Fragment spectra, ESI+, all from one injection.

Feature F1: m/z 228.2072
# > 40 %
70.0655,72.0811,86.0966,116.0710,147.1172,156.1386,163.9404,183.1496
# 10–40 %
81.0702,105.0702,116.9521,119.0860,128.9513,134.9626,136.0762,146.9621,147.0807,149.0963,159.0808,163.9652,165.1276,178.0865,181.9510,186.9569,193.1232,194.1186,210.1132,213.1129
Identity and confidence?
Mass differences fit C2H7N to 183.1496. Ion formula probably C12H26N3O+. This spectrum alone may not be enough to confirm it. Some main peaks are unassigned, so the spectrum may be mixed. It comes off at 171 s.

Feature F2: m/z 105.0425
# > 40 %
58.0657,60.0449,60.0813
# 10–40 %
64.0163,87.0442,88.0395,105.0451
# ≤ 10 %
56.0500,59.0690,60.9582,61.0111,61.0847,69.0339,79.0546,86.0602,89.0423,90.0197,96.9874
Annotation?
The ion is C4H6N2Na+. This ion alone may not settle the call. It comes off at 171 s.

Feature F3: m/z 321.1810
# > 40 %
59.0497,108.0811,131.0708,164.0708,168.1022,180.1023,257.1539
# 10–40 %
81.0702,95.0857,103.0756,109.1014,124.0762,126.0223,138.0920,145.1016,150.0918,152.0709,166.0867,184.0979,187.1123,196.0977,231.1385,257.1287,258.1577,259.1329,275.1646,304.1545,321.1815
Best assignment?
Mass differences fit NH3 to 304.1545. Ion formula probably C17H25N2O4+. A better scan would help confirm this. It comes off at 172 s.

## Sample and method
Source: Mus musculus
Mass spectrometer: Q-Exactive
Run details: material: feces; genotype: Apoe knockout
Project: ApoEKO IHC mousegut
